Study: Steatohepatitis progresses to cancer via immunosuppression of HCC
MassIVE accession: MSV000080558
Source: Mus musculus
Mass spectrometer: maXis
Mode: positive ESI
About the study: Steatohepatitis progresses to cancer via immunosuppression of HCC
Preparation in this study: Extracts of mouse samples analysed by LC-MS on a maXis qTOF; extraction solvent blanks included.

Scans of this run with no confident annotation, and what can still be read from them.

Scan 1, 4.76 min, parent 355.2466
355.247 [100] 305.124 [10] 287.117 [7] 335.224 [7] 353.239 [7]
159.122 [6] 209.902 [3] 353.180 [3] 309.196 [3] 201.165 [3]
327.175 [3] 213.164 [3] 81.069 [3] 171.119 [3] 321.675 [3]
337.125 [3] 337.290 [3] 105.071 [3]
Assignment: Tentative composition C18H36NaO5+. This ion alone may not settle the call.

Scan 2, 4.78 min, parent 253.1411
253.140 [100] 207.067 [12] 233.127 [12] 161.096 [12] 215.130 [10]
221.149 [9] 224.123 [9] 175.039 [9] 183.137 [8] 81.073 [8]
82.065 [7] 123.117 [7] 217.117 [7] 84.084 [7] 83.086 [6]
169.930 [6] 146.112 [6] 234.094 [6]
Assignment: Composition C12H22NaO4+; not identified further. This ion alone may not settle the call.

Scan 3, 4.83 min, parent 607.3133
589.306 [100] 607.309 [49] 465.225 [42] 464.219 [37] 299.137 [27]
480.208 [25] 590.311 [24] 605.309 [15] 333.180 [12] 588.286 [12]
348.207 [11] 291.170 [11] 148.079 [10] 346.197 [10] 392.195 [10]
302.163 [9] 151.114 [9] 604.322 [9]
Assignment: Tentative composition C33H43N4O7+. A better scan would help confirm this.
